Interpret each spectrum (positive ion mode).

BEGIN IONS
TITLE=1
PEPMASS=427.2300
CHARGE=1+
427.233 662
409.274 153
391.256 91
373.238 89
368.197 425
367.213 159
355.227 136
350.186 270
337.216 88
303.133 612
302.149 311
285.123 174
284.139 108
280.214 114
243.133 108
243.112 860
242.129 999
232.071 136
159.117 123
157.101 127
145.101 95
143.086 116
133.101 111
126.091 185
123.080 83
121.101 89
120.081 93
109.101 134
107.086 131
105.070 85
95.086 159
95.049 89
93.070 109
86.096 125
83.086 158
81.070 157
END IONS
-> Low-mass fragments fit 159.117 C12H15+, 157.101 C12H13+, 145.101 C11H13+, 143.086 C11H11+, 133.101 C10H13+, 120.081 C8H10N+, 109.101 C8H13+, 107.086 C8H11+, 105.070 C8H9+, 95.086 C7H11+, 93.070 C7H9+, 86.096 C5H12N+, 83.086 C6H11+, 81.070 C6H9+. Formula: undetermined. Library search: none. Eluted at 3.0 min.

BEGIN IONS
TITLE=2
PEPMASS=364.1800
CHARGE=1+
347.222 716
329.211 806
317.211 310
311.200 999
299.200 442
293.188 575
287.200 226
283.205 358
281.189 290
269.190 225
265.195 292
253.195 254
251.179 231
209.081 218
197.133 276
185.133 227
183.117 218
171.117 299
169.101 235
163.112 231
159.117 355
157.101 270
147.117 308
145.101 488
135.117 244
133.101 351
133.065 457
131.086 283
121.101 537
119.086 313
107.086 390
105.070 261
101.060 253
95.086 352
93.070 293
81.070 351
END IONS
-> Low-mass fragments fit 171.117 C13H15+, 169.101 C13H13+, 159.117 C12H15+, 157.101 C12H13+, 147.117 C11H15+, 145.101 C11H13+, 135.117 C10H15+, 133.101 C10H13+, 131.086 C10H11+, 119.086 C9H11+, 107.086 C8H11+, 105.070 C8H9+, 95.086 C7H11+, 93.070 C7H9+, 81.070 C6H9+. Formula: undetermined. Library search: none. Eluted at 3.0 min.

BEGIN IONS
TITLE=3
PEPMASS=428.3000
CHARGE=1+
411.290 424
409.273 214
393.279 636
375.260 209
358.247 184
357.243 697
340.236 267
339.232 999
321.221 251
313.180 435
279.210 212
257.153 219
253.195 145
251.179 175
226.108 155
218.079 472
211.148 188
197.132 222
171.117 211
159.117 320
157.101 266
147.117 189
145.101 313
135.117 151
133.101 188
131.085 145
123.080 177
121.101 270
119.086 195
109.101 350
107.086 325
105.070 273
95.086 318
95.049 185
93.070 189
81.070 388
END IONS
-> Ion formula probably C23H42NO6+. Eluted at 3.1 min.
Peak formulas, by exact mass: m/z 81.070 C6H9+; m/z 93.070 C7H9+; m/z 95.049 C6H7O+; m/z 95.086 C7H11+; m/z 105.070 C8H9+; m/z 107.086 C8H11+; m/z 109.101 C8H13+; m/z 119.086 C9H11+; m/z 123.080 C8H11O+; m/z 131.085 C10H11+; m/z 133.101 C10H13+; m/z 135.117 C10H15+; m/z 145.101 C11H13+; m/z 147.117 C11H15+; m/z 157.101 C12H13+; m/z 159.117 C12H15+; m/z 171.117 C13H15+; m/z 197.132 C15H17+; m/z 211.148 C16H19+; m/z 226.108 C11H16NO4+; m/z 279.210 C21H27+; m/z 339.232 C23H31O2+; m/z 357.243 C23H33O3+

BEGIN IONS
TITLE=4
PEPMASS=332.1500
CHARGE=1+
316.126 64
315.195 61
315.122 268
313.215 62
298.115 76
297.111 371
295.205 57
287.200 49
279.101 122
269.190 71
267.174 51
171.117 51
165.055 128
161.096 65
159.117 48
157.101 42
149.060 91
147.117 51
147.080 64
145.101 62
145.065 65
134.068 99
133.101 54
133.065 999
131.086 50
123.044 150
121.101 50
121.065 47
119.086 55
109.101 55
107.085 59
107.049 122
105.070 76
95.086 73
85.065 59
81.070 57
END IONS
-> Ion C18H22NO5+, likely [M+NH4]+ of C18H18O5; structure open. Class: Furanoid lignans. Eluted at 3.1 min.
Peak formulas, by exact mass: m/z 81.070 C6H9+; m/z 85.065 C5H9O+; m/z 95.086 C7H11+; m/z 105.070 C8H9+; m/z 107.049 C7H7O+; m/z 107.085 C8H11+; m/z 109.101 C8H13+; m/z 119.086 C9H11+; m/z 121.065 C8H9O+; m/z 123.044 C7H7O2+; m/z 131.086 C10H11+; m/z 133.065 C9H9O+; m/z 133.101 C10H13+; m/z 145.065 C10H9O+; m/z 145.101 C11H13+; m/z 147.080 C10H11O+; m/z 147.117 C11H15+; m/z 149.060 C9H9O2+; m/z 157.101 C12H13+; m/z 159.117 C12H15+; m/z 161.096 C11H13O+; m/z 165.055 C9H9O3+; m/z 171.117 C13H15+; m/z 279.101 C18H15O3+; m/z 297.111 C18H17O4+; m/z 315.122 C18H19O5+
Candidates for C18H18O5 [M+NH4]+, with the chance of each: 16% 5-Hydroxyenterolactone, O=C1OCC(Cc2cccc(O)c2)C1Cc1cc(O)cc(O)c1; 9% 4-Hydroxyenterolactone, O=C1OCC(Cc2cccc(O)c2)C1Cc1ccc(O)c(O)c1; 4% 2-Hydroxyenterolactone, O=C1OCC(Cc2cccc(O)c2)C1Cc1cccc(O)c1O; 71% none of these

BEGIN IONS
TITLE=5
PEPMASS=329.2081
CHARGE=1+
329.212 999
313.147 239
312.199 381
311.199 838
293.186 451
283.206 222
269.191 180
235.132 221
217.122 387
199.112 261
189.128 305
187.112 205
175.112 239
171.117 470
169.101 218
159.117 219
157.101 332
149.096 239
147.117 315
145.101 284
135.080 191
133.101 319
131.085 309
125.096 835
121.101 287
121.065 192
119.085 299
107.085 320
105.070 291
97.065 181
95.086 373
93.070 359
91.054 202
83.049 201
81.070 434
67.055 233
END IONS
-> Precursor loses 2 H2O to 293.186. Low-mass fragments fit 159.117 C12H15+, 147.117 C11H15+, 145.101 C11H13+, 133.101 C10H13+, 131.085 C10H11+, 119.085 C9H11+, 107.085 C8H11+, 105.070 C8H9+, 95.086 C7H11+, 93.070 C7H9+, 91.054 C7H7+, 81.070 C6H9+, 67.055 C5H7+. Candidate ion formulas, none certain: C19H30NaO3+ (score 0.12, explains 91%). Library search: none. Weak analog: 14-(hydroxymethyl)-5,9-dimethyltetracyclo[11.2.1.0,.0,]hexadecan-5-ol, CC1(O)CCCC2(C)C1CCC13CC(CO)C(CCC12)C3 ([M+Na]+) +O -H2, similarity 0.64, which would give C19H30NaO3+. Eluted at 3.1 min.

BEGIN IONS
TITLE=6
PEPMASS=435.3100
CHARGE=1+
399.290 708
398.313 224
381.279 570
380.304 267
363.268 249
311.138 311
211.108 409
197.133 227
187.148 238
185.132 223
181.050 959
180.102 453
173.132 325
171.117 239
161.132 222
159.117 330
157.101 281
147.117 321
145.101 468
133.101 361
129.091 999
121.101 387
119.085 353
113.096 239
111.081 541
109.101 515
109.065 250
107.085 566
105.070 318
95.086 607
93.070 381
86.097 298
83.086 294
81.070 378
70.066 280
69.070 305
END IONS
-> Precursor loses 2 H2O to 399.290, 3 H2O to 381.279. Low-mass fragments fit 173.132 C13H17+, 171.117 C13H15+, 161.132 C12H17+, 159.117 C12H15+, 157.101 C12H13+, 147.117 C11H15+, 145.101 C11H13+, 133.101 C10H13+, 119.085 C9H11+, 109.101 C8H13+, 107.085 C8H11+, 105.070 C8H9+, 95.086 C7H11+, 93.070 C7H9+, 86.097 C5H12N+, 83.086 C6H11+, 81.070 C6H9+, 70.066 C4H8N+, 69.070 C5H9+. Formula: undetermined. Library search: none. Eluted at 3.1 min.

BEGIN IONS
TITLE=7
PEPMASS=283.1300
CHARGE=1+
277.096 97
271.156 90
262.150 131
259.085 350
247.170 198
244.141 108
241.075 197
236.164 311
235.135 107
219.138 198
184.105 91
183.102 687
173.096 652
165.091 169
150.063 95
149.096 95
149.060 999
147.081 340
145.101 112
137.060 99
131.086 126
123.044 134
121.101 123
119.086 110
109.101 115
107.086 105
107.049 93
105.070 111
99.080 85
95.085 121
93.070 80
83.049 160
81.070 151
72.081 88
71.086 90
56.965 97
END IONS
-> Low-mass fragments fit 145.101 C11H13+, 131.086 C10H11+, 119.086 C9H11+, 109.101 C8H13+, 107.086 C8H11+, 105.070 C8H9+, 95.085 C7H11+, 93.070 C7H9+, 81.070 C6H9+, 72.081 C4H10N+, 71.086 C5H11+. Formula: undetermined. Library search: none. Eluted at 3.1 min.

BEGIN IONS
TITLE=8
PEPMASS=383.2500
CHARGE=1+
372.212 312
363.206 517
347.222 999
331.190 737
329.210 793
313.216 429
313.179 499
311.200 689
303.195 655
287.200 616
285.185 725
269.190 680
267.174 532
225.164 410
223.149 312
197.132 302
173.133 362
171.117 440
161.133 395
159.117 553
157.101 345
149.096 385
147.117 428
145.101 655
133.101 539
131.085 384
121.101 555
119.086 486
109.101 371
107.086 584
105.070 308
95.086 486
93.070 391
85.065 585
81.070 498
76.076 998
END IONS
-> Low-mass fragments fit 173.133 C13H17+, 171.117 C13H15+, 161.133 C12H17+, 159.117 C12H15+, 157.101 C12H13+, 147.117 C11H15+, 145.101 C11H13+, 133.101 C10H13+, 131.085 C10H11+, 119.086 C9H11+, 109.101 C8H13+, 107.086 C8H11+, 105.070 C8H9+, 95.086 C7H11+, 93.070 C7H9+, 81.070 C6H9+, 76.076 C3H10NO+. Formula: undetermined. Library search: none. Eluted at 3.5 min.

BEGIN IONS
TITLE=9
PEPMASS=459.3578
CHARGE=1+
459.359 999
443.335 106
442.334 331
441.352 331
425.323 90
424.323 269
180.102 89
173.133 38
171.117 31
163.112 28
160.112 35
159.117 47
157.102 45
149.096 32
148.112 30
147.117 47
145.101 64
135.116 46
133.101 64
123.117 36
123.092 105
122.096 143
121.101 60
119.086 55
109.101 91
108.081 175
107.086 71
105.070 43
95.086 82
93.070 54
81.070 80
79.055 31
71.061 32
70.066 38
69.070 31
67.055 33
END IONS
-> Ion C28H47N2O3+, likely [M+H]+ of C28H46N2O3; structure open. Eluted at 3.5 min.
Peak formulas, by exact mass: m/z 67.055 C5H7+; m/z 69.070 C5H9+; m/z 70.066 C4H8N+; m/z 71.061 C3H7N2+; m/z 79.055 C6H7+; m/z 81.070 C6H9+; m/z 93.070 C7H9+; m/z 95.086 C7H11+; m/z 105.070 C8H9+; m/z 107.086 C8H11+; m/z 108.081 C7H10N+; m/z 109.101 C8H13+; m/z 119.086 C9H11+; m/z 122.096 C8H12N+; m/z 123.092 C7H11N2+; m/z 123.117 C9H15+; m/z 133.101 C10H13+; m/z 135.116 C10H15+; m/z 145.101 C11H13+; m/z 147.117 C11H15+; m/z 148.112 C10H14N+; m/z 149.096 C10H13O+; m/z 157.102 C12H13+; m/z 159.117 C12H15+; m/z 160.112 C11H14N+; m/z 163.112 C11H15O+; m/z 171.117 C13H15+; m/z 173.133 C13H17+; m/z 180.102 C10H14NO2+; m/z 424.323 C28H42NO2+; m/z 442.334 C28H44NO3+; m/z 459.359 C28H47N2O3+ precursor

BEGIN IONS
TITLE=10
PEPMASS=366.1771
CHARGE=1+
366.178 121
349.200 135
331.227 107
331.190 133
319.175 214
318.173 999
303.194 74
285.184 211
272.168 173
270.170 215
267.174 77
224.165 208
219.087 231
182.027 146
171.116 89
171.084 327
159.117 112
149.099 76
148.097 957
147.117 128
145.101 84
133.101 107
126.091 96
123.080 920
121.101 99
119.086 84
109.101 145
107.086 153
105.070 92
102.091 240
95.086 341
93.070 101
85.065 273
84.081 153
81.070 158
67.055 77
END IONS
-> Precursor loses CH4S to 318.173. Low-mass fragments fit 159.117 C12H15+, 148.097 C6H14NO3+, 147.117 C11H15+, 145.101 C11H13+, 133.101 C10H13+, 119.086 C9H11+, 109.101 C8H13+, 107.086 C8H11+, 105.070 C8H9+, 95.086 C7H11+, 93.070 C7H9+, 84.081 C5H10N+, 81.070 C6H9+, 67.055 C5H7+. Formula: undetermined. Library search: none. Eluted at 3.6 min.

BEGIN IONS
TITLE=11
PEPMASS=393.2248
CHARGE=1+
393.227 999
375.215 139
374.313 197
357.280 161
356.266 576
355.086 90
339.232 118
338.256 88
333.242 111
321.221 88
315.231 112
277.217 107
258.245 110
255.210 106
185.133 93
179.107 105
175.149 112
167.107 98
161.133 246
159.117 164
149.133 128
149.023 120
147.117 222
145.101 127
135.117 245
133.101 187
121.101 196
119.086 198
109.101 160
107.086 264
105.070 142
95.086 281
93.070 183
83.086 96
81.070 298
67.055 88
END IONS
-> Ion formula probably C20H34NaO6+. This ion alone may not settle the call. Eluted at 3.7 min.
Peak formulas, by exact mass: m/z 67.055 C5H7+; m/z 81.070 C6H9+; m/z 83.086 C6H11+; m/z 93.070 C7H9+; m/z 95.086 C7H11+; m/z 105.070 C8H9+; m/z 107.086 C8H11+; m/z 109.101 C8H13+; m/z 119.086 C9H11+; m/z 133.101 C10H13+; m/z 135.117 C10H15+; m/z 145.101 C11H13+; m/z 147.117 C11H15+; m/z 149.023 C8H5O3+; m/z 149.133 C11H17+; m/z 159.117 C12H15+; m/z 161.133 C12H17+; m/z 167.107 C10H15O2+; m/z 175.149 C13H19+; m/z 179.107 C11H15O2+; m/z 185.133 C14H17+; m/z 277.217 C18H29O2+; m/z 315.231 C19H32NaO2+; m/z 375.215 C20H32NaO5+; m/z 393.227 C20H34NaO6+ precursor

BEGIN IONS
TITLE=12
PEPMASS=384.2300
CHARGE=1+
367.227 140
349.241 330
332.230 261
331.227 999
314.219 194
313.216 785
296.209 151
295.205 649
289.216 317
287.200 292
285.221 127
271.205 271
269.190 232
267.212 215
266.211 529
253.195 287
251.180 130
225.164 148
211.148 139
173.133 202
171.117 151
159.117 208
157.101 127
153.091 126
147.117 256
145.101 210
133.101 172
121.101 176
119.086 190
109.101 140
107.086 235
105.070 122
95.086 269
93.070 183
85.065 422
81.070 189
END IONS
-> Ion formula probably C21H35ClNO3+. Eluted at 3.7 min.
Peak formulas, by exact mass: m/z 81.070 C6H9+; m/z 85.065 C5H9O+; m/z 93.070 C7H9+; m/z 95.086 C7H11+; m/z 105.070 C8H9+; m/z 107.086 C8H11+; m/z 109.101 C8H13+; m/z 119.086 C9H11+; m/z 133.101 C10H13+; m/z 145.101 C11H13+; m/z 147.117 C11H15+; m/z 153.091 C9H13O2+; m/z 157.101 C12H13+; m/z 159.117 C12H15+; m/z 171.117 C13H15+; m/z 173.133 C13H17+; m/z 211.148 C16H19+; m/z 251.180 C19H23+; m/z 253.195 C19H25+; m/z 266.211 C16H28NO2+; m/z 269.190 C19H25O+; m/z 271.205 C19H27O+; m/z 285.221 C20H29O+; m/z 287.200 C19H27O2+; m/z 289.216 C19H29O2+; m/z 295.205 C15H32ClO3+; m/z 367.227 C21H34ClNO2+•
Candidates for C21H31ClO3 [M+NH4]+, with the chance of each: 10% CC(=O)C1CCC2C3CCC4CC(=O)CCC4(C)C3(Cl)C(O)CC12C; 6% CC(=O)OC1CCC2(C)C3CCC4(C)C(=O)CCC4C3CCC2(Cl)C1; 84% none of these

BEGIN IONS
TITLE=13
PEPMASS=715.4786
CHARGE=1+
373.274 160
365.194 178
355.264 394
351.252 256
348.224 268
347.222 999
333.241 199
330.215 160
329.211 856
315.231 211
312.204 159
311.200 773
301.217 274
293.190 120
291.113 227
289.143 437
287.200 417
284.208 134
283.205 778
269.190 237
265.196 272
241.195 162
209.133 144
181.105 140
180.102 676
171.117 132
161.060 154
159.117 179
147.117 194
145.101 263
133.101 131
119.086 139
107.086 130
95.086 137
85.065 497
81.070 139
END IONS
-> Low-mass fragments fit 171.117 C13H15+, 159.117 C12H15+, 147.117 C11H15+, 145.101 C11H13+, 133.101 C10H13+, 119.086 C9H11+, 107.086 C8H11+, 95.086 C7H11+, 81.070 C6H9+. Formula: undetermined. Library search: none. Eluted at 3.8 min.

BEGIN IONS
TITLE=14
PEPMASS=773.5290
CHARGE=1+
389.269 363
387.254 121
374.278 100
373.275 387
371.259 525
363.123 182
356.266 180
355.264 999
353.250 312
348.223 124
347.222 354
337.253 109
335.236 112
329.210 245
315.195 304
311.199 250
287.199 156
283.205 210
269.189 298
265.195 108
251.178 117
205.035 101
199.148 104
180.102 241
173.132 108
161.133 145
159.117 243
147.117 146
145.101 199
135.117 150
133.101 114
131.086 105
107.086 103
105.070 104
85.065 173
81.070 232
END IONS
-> Low-mass fragments fit 173.132 C13H17+, 161.133 C12H17+, 159.117 C12H15+, 147.117 C11H15+, 145.101 C11H13+, 135.117 C10H15+, 133.101 C10H13+, 131.086 C10H11+, 107.086 C8H11+, 105.070 C8H9+, 81.070 C6H9+. Formula: undetermined. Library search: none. Eluted at 3.8 min.

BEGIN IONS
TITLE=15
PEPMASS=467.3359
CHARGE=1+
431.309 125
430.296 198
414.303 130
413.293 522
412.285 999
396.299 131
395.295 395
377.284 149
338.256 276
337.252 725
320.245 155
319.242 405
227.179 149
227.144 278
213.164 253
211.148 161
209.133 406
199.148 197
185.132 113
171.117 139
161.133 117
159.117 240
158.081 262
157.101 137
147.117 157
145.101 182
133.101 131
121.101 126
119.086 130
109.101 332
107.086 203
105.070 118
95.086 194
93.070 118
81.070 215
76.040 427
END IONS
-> Ion C27H47O6+, likely [M+H]+ of C27H46O6; structure open. Class: Steroids and steroid derivatives. This scan alone may not settle the call. Eluted at 3.9 min.
Peak formulas, by exact mass: m/z 81.070 C6H9+; m/z 93.070 C7H9+; m/z 95.086 C7H11+; m/z 105.070 C8H9+; m/z 107.086 C8H11+; m/z 109.101 C8H13+; m/z 119.086 C9H11+; m/z 133.101 C10H13+; m/z 145.101 C11H13+; m/z 147.117 C11H15+; m/z 157.101 C12H13+; m/z 159.117 C12H15+; m/z 161.133 C12H17+; m/z 171.117 C13H15+; m/z 185.132 C14H17+; m/z 199.148 C15H19+; m/z 209.133 C16H17+; m/z 211.148 C16H19+; m/z 213.164 C16H21+; m/z 227.144 C16H19O+; m/z 227.179 C17H23+; m/z 319.242 C24H31+; m/z 337.252 C24H33O+; m/z 377.284 C27H37O+; m/z 395.295 C27H39O2+; m/z 412.285 C23H40O6+•; m/z 413.293 C23H41O6+

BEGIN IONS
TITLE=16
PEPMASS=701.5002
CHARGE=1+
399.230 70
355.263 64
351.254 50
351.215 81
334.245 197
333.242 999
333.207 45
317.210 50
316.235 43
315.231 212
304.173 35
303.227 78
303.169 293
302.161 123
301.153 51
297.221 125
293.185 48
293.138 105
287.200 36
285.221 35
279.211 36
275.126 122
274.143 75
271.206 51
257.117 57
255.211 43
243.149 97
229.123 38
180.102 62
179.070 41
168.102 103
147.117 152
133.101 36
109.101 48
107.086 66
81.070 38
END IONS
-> Ion formula probably C42H69O8+. This scan alone may not settle the call. Eluted at 3.9 min.
Peak formulas, by exact mass: m/z 107.086 C8H11+; m/z 109.101 C8H13+; m/z 147.117 C11H15+; m/z 179.070 C10H11O3+; m/z 255.211 C19H27+; m/z 257.117 C16H17O3+; m/z 271.206 C19H27O+; m/z 275.126 C16H19O4+; m/z 293.138 C16H21O5+; m/z 297.221 C21H29O+; m/z 315.231 C21H31O2+; m/z 317.210 C20H29O3+; m/z 333.207 C20H29O4+; m/z 333.242 C21H33O3+; m/z 351.215 C20H31O5+; m/z 351.254 C21H35O4+; m/z 355.263 C24H35O2+

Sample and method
Sample origin: Rattus norvegicus
Mass spectrometer: Q Exactive
This injection: material: feces
Data set: ONR RatStudy
